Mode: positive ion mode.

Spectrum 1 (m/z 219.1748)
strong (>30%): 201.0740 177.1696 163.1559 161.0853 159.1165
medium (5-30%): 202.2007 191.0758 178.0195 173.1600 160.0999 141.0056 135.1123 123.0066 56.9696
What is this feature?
Tentative composition C15H23O+. Much of the strong signal is not assigned to this ion. RT = 12.7 min

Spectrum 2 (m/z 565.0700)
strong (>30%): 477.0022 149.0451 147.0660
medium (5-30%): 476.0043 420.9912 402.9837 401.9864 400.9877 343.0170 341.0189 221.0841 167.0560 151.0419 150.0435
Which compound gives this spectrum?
Reads as siloxane background ion. (p = 0.95). RT = 14.0 min

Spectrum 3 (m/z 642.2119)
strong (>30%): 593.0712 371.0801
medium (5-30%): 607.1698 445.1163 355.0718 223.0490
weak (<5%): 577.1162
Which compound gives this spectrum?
Reads as siloxane background ion. A better scan would help confirm this. (p = 0.93). RT = 13.0 min

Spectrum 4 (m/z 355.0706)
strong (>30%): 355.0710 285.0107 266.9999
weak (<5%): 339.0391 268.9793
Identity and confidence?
Reads as siloxane background ion. (p = 0.95). RT = 13.0 min

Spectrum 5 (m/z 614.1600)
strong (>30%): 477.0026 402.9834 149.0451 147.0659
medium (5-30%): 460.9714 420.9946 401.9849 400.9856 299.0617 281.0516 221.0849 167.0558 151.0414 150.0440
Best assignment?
Reads as siloxane background ion. (p = 0.95). RT = 14.0 min

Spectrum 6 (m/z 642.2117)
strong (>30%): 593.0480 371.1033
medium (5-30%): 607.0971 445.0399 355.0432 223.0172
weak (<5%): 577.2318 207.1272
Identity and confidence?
Reads as siloxane background ion. A better scan would help confirm this. (p = 0.93). RT = 13.1 min

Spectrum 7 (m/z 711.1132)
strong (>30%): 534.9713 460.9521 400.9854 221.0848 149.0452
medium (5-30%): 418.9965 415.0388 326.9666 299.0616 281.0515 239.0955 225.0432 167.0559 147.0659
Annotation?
Reads as siloxane background ion. (p = 0.95). RT = 13.6 min

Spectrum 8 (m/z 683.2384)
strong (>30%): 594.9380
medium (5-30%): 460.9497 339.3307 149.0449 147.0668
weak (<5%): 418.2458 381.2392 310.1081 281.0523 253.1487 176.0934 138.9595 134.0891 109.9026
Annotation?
Fragments with one fitting formula: 149.0449 C5H9O5+, 147.0668 C7H7N4+. RT = 13.0 min

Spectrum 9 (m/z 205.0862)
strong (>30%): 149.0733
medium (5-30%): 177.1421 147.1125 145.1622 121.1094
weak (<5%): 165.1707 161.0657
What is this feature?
Tentative composition C12H13O3+. A better scan would help confirm this. Much of the strong signal is not assigned to this ion. RT = 13.4 min

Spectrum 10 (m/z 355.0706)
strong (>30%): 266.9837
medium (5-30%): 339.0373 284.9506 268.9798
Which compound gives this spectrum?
Reads as inorganic or metal-containing ion. (p = 0.65). RT = 13.0 min

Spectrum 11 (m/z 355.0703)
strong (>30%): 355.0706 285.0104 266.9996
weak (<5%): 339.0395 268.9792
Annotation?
Reads as siloxane background ion. (p = 0.95). RT = 13.7 min

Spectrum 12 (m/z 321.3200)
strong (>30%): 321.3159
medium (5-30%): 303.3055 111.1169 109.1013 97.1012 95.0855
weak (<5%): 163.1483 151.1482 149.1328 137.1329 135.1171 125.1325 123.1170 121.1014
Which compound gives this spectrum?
Fragments with one fitting formula: 121.1014 C9H13+, 111.1169 C8H15+, 109.1013 C8H13+, 97.1012 C7H13+, 95.0855 C7H11+. RT = 13.9 min

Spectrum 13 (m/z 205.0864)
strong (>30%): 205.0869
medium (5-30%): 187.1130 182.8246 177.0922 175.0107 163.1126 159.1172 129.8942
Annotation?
Tentative composition C12H13O3+. A better scan would help confirm this. RT = 12.9 min

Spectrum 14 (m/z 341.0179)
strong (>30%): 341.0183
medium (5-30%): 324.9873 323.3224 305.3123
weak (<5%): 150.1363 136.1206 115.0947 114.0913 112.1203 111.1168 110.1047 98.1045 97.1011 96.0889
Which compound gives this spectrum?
Fragments with one fitting formula: 114.0913 C6H12NO+, 111.1168 C8H15+, 97.1011 C7H13+. RT = 13.9 min

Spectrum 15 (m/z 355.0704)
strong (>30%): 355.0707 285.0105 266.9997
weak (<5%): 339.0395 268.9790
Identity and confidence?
Reads as siloxane background ion. (p = 0.95). RT = 13.2 min

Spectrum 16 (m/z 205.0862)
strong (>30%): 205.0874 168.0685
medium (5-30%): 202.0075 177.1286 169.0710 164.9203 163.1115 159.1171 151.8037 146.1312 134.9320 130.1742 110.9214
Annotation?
Tentative composition C12H13O3+. A better scan would help confirm this. RT = 13.4 min

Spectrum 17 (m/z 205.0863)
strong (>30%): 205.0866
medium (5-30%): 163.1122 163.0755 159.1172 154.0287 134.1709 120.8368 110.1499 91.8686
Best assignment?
Tentative composition C12H13O3+. A better scan would help confirm this. RT = 12.6 min

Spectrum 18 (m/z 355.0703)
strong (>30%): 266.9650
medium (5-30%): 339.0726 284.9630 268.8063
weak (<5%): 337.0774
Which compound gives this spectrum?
Reads as inorganic or metal-containing ion. (p = 0.65). RT = 13.7 min

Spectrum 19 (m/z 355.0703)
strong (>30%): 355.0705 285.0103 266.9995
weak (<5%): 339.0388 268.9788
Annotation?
Reads as siloxane background ion. (p = 0.95). RT = 13.9 min

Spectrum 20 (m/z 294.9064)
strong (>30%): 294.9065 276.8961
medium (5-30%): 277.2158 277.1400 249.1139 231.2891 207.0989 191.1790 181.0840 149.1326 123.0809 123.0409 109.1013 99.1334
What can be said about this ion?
Mass differences fit H2O to 276.8961. RT = 13.5 min

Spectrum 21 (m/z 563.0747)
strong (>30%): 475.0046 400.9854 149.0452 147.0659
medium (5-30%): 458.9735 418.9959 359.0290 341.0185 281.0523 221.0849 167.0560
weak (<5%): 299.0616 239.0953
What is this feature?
Reads as siloxane background ion. (p = 0.95). RT = 14.0 min

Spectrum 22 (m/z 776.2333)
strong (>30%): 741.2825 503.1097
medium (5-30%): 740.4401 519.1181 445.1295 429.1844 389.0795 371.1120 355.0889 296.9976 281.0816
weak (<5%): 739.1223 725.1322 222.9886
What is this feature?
Reads as siloxane background ion. A better scan would help confirm this. (p = 0.93). RT = 13.8 min

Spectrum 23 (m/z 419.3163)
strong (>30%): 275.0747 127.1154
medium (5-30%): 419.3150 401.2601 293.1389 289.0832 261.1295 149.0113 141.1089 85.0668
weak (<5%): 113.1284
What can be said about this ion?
Tentative composition C26H43O4+. A better scan would help confirm this. Much of the strong signal is not assigned to this ion. RT = 13.7 min

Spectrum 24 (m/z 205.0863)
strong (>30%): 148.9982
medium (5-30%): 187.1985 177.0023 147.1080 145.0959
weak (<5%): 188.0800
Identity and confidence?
Tentative composition C12H13O3+. A better scan would help confirm this. Much of the strong signal is not assigned to this ion. RT = 12.6 min

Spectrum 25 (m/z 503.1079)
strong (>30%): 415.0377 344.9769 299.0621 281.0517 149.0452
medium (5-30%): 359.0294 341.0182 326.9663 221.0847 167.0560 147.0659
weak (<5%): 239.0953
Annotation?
Fragments with one fitting formula: 149.0452 C5H9O5+, 147.0659 C6H11O4+. RT = 13.8 min

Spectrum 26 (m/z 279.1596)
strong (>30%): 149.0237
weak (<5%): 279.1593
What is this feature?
Likely formula C16H22O4 ([M+H]+, ion C16H23O4+). Likely class: Benzene and substituted derivatives. (p = 0.77). RT = 12.8 min.
Annotated peaks: 279.1593: precursor; 149.0237: C8H5O3+ (loss of C8H18O)
Possible structures for C16H22O4 [M+H]+ (probability): 0.27 Dibutyl phthalate, CCCCOC(=O)c1ccccc1C(=O)OCCCC; 0.07 Octyl hydrogen phthalate, CCCCCCCCOC(=O)c1ccccc1C(=O)O; 0.07 Diisobutyl phthalate, CC(C)COC(=O)c1ccccc1C(=O)OCC(C)C; 0.59 not listed

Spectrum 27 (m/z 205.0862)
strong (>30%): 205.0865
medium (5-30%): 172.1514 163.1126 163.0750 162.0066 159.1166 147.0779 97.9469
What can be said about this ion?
Tentative composition C12H13O3+. A better scan would help confirm this. RT = 12.5 min

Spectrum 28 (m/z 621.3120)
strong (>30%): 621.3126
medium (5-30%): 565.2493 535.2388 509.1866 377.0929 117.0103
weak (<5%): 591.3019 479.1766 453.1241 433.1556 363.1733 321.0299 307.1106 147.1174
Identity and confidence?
Likely formula C33H50O7P2 ([M+H]+, ion C33H51O7P2+). Likely class: Benzene and substituted derivatives. A better scan would help confirm this. (p = 0.89). RT = 12.8 min.
Annotated peaks: 621.3126: precursor; 591.3019: C32H49O6P2+ (loss of CH2O); 565.2493: C29H43O7P2+ (loss of C4H8); 535.2388: C28H41O6P2+ (loss of C5H10O); 509.1866: C25H35O7P2+ (loss of C8H16); 479.1766: C24H33O6P2+ (loss of C9H18O); 453.1241: C21H27O7P2+ (loss of C12H24); 433.1556: C19H31O7P2+ (loss of C14H20); 377.0929: C15H23O7P2+; 363.1733: C20H28O4P+; 321.0299: C11H15O7P2+; 307.1106: C16H20O4P+; 147.1174: C11H15+
Possible structures for C33H50O7P2 [M+H]+ (probability): 0.29 CC(C)(C)c1ccc(OP2OCC3(CO2)COP(=O)(Oc2ccc(C(C)(C)C)cc2C(C)(C)C)OC3)c(C(C)(C)C)c1; 0.03 CC(C)(C)c1ccc(OP2(=O)OCC3(CO2)COP(=O)(c2ccc(C(C)(C)C)cc2C(C)(C)C)OC3)c(C(C)(C)C)c1 (in silico); 0.68 not listed

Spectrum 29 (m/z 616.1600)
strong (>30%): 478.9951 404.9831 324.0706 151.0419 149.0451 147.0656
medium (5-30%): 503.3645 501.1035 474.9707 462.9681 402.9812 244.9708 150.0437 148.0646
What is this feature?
Reads as siloxane background ion. (p = 0.95). RT = 14.1 min

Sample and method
MS platform: LTQ Velos ETD
Run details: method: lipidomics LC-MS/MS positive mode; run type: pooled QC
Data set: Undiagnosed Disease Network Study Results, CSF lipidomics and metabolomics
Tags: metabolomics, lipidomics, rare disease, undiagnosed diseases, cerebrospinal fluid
